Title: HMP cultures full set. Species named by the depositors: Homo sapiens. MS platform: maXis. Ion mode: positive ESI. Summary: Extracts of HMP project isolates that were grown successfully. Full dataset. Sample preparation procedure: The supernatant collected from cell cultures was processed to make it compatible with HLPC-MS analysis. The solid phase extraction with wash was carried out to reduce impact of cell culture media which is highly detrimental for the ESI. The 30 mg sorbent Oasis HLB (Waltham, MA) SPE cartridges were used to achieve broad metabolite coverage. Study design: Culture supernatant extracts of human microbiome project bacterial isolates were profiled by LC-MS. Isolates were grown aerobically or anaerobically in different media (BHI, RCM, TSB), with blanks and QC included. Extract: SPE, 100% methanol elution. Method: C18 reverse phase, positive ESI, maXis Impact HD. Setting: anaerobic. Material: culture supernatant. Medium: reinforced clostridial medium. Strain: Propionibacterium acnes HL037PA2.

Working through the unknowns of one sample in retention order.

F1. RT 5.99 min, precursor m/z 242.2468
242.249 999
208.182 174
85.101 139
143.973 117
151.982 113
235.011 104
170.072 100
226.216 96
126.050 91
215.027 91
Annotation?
Tentative composition C15H32NO+. A better scan would help confirm this.

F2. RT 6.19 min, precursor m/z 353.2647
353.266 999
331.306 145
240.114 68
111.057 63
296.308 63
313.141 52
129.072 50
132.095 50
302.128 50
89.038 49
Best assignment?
Tentative composition C19H38NaO4+. This ion alone may not settle the call.

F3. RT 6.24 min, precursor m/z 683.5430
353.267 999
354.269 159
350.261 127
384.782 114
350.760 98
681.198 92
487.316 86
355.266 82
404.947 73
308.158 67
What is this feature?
Composition C38H76NaO8+; not identified further. A better scan would help confirm this.

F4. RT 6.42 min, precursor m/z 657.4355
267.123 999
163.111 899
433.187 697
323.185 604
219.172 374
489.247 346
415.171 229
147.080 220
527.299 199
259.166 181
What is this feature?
Tentatively CC(C)(C)c1cc(CCC(=O)OCC(CO)(CO)COC(=O)CCc2cc(C(C)(C)C)c(O)c(C(C)(C)C)c2)cc(C(C)(C)C)c1O (C39H60O8, [M+H]+). Class: Benzene and substituted derivatives.
Ranked candidates for C39H60O8 [M+H]+: CC(C)(C)c1cc(CCC(=O)OCC(CO)(CO)COC(=O)CCc2cc(C(C)(C)C)c(O)c(C(C)(C)C)c2)cc(C(C)(C)C)c1O 0.61; CC(C)(C)c1cc(CCC(=O)OCC(C)(COC(=O)CCc2cc(C(C)(C)C)c(O)c(C(C)(C)C)c2)C(O)O)cc(C(C)(C)C)c1O 0.07; not listed 0.32
Peak assignments: 527.299 = C31H43O7+; 489.247 = C27H37O8+; 433.187 = C23H29O8+; 415.171 = C23H27O7+; 323.185 = C18H27O5+; 267.123 = C14H19O5+; 219.172 = C15H23O+; 163.111 = C11H15O+; 147.080 = C10H11O+

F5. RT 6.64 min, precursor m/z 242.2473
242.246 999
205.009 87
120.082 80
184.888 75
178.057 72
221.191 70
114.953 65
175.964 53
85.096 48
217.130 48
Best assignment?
Tentative composition C15H32NO+. A better scan would help confirm this.

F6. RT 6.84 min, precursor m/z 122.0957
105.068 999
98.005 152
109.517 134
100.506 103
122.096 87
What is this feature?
Tentative composition C8H12N+. A better scan would help confirm this.

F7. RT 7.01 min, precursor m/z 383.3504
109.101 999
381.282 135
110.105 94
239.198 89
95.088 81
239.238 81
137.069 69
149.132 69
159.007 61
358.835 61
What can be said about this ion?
C24H47O3+; most likely C24H46O3 as [M+H]+. No structure assigned.
Peak assignments: 239.198 = C15H27O2+; 149.132 = C11H17+; 109.101 = C8H13+

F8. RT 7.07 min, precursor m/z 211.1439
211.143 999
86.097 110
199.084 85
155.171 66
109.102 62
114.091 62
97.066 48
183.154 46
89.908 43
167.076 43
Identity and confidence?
C11H19N2O2+; most likely C11H18N2O2 as [M+H]+. No structure assigned.

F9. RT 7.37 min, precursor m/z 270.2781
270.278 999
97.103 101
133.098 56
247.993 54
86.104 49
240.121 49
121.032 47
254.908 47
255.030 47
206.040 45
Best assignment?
Composition C17H36NO+; not identified further. A better scan would help confirm this.

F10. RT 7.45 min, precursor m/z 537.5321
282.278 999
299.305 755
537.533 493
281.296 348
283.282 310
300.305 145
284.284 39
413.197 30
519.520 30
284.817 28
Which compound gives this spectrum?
Tentatively N-[2-(hexadecanoylamino)ethyl]hexadecanamide, CCCCCCCCCCCCCCCC(=O)NCCNC(=O)CCCCCCCCCCCCCCC or a related isomer (C34H68N2O2, [M+H]+). Class: Fatty Acyls.
Ranked candidates for C34H68N2O2 [M+H]+: N-[2-(hexadecanoylamino)ethyl]hexadecanamide, CCCCCCCCCCCCCCCC(=O)NCCNC(=O)CCCCCCCCCCCCCCC 0.66; not listed 0.34
Peak assignments: 537.533 = precursor; 299.305 = C18H39N2O+; 282.278 = C18H36NO+; 281.296 = C18H37N2+

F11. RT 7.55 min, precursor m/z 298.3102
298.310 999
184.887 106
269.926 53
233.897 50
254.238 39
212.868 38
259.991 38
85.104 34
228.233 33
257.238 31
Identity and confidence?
C19H40NO+; most likely C19H39NO as [M+H]+. No structure assigned.

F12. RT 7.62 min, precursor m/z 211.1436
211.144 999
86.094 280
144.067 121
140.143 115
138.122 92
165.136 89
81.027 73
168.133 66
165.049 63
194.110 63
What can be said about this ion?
C11H19N2O2+; most likely C11H18N2O2 as [M+H]+. No structure assigned.

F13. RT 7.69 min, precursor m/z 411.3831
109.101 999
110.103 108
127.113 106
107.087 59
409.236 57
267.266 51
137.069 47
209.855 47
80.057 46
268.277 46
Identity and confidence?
C26H51O3+; most likely C26H50O3 as [M+H]+. No structure assigned. A better scan would help confirm this.
Ranked candidates for C26H50O3 [M+H]+: 4-(oxolan-2-yl)butan-2-yl octadecanoate, CCCCCCCCCCCCCCCCCC(=O)OC(C)CCC1CCCO1 0.08; octyl (Z,12R)-12-hydroxyoctadec-9-enoate, CCCCCCCCOC(=O)CCCCCCCC=CCC(O)CCCCCC 0.07; not listed 0.85
Peak assignments: 267.266 = C18H35O+; 109.101 = C8H13+

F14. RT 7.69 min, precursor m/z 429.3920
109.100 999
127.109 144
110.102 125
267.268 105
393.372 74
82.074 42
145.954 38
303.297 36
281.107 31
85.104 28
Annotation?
Tentative composition C26H53O4+. This ion alone may not settle the call.
Peak assignments: 393.372 = C26H49O2+; 267.268 = C18H35O+; 109.100 = C8H13+

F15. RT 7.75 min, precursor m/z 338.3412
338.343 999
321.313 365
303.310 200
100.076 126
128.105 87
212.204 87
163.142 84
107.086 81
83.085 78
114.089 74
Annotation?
Likely the lipid FA 22:1 amide (C22H43NO, [M+H]+).

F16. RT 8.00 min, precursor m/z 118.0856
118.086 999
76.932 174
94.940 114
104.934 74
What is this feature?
Tentative composition C5H12NO2+.

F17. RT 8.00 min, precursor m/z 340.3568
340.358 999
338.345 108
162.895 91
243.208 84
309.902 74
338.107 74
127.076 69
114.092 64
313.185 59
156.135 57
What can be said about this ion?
Tentative composition C22H46NO+. A better scan would help confirm this.

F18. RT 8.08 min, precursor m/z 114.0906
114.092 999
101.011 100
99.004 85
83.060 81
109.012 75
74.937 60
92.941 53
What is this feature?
Composition C6H12NO+; not identified further. A better scan would help confirm this.

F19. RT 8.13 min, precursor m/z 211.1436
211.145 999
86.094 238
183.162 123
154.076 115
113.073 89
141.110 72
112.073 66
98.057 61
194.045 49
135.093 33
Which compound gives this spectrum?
Tentative composition C11H19N2O2+.

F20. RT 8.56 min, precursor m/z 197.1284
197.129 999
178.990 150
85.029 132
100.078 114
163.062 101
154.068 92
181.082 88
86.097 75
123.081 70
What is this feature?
C10H17N2O2+; most likely C10H16N2O2 as [M+H]+. No structure assigned.

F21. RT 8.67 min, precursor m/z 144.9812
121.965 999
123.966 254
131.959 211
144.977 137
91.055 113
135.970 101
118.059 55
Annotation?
Reads as inorganic or metal-containing ion.

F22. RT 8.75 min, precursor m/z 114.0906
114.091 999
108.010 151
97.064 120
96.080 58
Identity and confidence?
C6H12NO+; most likely C6H11NO as [M+H]+. No structure assigned.
Peak assignments: 114.091 = precursor; 97.064 = C6H9O+; 96.080 = C6H10N+

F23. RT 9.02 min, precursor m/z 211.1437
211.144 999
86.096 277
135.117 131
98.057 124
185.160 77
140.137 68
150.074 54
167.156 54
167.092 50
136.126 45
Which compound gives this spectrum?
C11H19N2O2+; most likely C11H18N2O2 as [M+H]+. No structure assigned.
Peak assignments: 211.144 = precursor; 167.092 = C9H13NO2+•; 135.117 = C10H15+; 86.096 = C5H12N+

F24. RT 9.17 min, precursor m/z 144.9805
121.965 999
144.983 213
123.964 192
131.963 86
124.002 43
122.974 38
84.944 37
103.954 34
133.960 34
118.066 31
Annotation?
Reads as inorganic or metal-containing ion.

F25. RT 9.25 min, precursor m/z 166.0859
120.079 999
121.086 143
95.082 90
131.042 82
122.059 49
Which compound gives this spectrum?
Mass differences fit CH2O2 to 120.079.

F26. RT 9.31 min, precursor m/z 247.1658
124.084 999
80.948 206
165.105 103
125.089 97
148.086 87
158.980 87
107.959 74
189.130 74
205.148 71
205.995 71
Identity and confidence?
Tentative composition C12H19N6+. A better scan would help confirm this. Much of the strong signal is not assigned to this ion.

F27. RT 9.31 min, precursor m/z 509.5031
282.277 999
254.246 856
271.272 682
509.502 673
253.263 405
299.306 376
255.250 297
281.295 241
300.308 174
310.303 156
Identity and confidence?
[M+H]+ of C32H64N2O2; probably N-[2-(tetradecanoylamino)ethyl]hexadecanamide, CCCCCCCCCCCCCCCC(=O)NCCNC(=O)CCCCCCCCCCCCC or a near isomer. Class: Fatty Acyls.
Ranked candidates for C32H64N2O2 [M+H]+: N-[2-(tetradecanoylamino)ethyl]hexadecanamide, CCCCCCCCCCCCCCCC(=O)NCCNC(=O)CCCCCCCCCCCCC 0.75; not listed 0.25
Peak assignments: 509.502 = precursor; 299.306 = C18H39N2O+; 282.277 = C18H36NO+; 281.295 = C18H37N2+; 271.272 = C16H35N2O+; 254.246 = C16H32NO+; 253.263 = C16H33N2+

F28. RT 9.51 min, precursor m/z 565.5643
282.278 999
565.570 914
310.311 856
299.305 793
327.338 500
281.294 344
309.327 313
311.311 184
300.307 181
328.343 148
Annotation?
[M+H]+ of C36H72N2O2; probably N-[2-(hexadecanoylamino)ethyl]octadecanamide, CCCCCCCCCCCCCCCCCC(=O)NCCNC(=O)CCCCCCCCCCCCCCC or a near isomer.
Ranked candidates for C36H72N2O2 [M+H]+: N-[2-(hexadecanoylamino)ethyl]octadecanamide, CCCCCCCCCCCCCCCCCC(=O)NCCNC(=O)CCCCCCCCCCCCCCC 0.72; not listed 0.28
Peak assignments: 565.570 = precursor; 327.338 = C20H43N2O+; 310.311 = C20H40NO+; 309.327 = C20H41N2+; 299.305 = C18H39N2O+; 282.278 = C18H36NO+; 281.294 = C18H37N2+

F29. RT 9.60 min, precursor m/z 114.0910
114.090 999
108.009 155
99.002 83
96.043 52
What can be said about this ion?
Composition C6H12NO+; not identified further.

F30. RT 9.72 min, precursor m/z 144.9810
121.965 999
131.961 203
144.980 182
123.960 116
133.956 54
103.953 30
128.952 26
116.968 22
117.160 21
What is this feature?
Reads as inorganic or metal-containing ion.

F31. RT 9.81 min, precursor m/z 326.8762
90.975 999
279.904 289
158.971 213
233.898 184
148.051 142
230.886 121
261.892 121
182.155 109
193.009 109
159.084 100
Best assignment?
Likely salt cluster ion: C2H4O4Cl2F3Na3K+. A better scan would help confirm this.

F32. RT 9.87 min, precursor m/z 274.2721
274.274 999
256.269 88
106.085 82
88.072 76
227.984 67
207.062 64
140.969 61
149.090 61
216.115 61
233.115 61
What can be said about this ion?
Tentative composition C16H36NO2+.

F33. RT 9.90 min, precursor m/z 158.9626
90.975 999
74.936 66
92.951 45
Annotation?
Likely salt cluster ion: C2H2O4Na3+. A better scan would help confirm this.

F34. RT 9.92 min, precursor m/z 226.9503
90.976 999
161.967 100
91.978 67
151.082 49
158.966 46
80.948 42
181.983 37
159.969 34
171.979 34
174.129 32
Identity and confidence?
Likely salt cluster ion: C3H3O6Na4+. A better scan would help confirm this.
